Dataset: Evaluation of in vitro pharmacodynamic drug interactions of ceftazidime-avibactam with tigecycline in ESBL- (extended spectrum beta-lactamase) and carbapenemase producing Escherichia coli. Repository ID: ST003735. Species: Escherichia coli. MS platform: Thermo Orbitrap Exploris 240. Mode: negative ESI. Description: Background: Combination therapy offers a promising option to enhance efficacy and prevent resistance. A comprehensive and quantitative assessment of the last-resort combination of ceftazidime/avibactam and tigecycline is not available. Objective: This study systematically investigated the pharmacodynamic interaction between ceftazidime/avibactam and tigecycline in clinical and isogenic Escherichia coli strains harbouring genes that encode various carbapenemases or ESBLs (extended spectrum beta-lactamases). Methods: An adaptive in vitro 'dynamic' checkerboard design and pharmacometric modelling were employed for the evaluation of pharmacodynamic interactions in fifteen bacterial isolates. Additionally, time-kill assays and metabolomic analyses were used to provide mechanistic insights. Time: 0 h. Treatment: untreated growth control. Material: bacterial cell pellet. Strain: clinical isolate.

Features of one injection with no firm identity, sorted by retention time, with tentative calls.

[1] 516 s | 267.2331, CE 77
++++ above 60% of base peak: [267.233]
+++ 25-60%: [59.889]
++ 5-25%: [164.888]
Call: Best ion formula, uncertain: C17H31O2-. A better scan would help confirm this.

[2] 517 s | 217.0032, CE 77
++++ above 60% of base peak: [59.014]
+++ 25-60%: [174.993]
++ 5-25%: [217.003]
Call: Mass differences fit C2H2O to 174.993. Formula candidates: C4H11O6P2- (score 0.13, explains 86%).

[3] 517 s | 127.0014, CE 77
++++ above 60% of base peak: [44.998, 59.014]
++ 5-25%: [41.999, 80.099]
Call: Likely salt cluster ion: C3H4O4Na-. Estimated probability 0.97.

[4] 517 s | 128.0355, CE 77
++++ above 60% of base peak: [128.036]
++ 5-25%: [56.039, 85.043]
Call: Best ion formula, uncertain: C5H6NO3-. A better scan would help confirm this.

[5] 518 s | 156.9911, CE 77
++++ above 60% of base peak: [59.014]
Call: Mass differences fit H3PO4 to 59.014.

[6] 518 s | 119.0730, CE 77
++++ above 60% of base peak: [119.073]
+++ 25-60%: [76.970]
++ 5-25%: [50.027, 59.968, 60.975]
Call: Likely inorganic or metal-containing ion. Estimated probability 0.80. The spectrum may be mixed.

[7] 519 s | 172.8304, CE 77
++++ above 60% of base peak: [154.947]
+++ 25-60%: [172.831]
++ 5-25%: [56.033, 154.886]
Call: Likely inorganic or metal-containing ion. A better scan would help confirm this. Estimated probability 0.78. The spectrum may be mixed.

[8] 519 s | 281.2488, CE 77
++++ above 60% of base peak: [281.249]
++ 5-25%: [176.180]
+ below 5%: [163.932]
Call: Composition C18H33O2-; not identified further. A better scan would help confirm this.

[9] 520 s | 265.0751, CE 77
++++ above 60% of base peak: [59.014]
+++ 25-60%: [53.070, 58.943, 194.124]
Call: Best ion formula, uncertain: C10H17O6S-. A better scan would help confirm this. Some main peaks are unassigned, so the spectrum may be mixed.

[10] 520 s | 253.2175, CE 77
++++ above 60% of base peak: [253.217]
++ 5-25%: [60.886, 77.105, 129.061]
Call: Best ion formula, uncertain: C16H29O2-.

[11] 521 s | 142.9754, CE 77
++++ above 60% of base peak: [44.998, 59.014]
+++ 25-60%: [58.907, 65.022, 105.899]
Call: Likely salt cluster ion: C3H4O4K-. A better scan would help confirm this. Estimated probability 0.95.

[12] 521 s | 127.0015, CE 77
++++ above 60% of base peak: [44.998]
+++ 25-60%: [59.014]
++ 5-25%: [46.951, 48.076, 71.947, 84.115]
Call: Likely salt cluster ion: C3H4O4Na-. A better scan would help confirm this. Estimated probability 0.95.

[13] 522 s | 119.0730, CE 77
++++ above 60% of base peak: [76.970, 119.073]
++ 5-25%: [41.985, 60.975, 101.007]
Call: Likely inorganic or metal-containing ion. Estimated probability 0.80. The spectrum may be mixed.

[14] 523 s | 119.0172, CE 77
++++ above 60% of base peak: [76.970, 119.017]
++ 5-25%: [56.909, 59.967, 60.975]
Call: Best ion formula, uncertain: C4H7O2S-. Class: Sulfonyls. Estimated probability 0.51. The spectrum may be mixed.
Peak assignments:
- 60.975: CHOS-
- 76.970: CHO2S-
- 119.017: precursor

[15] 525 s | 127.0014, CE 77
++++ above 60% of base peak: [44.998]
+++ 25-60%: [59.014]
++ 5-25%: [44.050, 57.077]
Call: Likely salt cluster ion: C3H4O4Na-. Estimated probability 0.96.
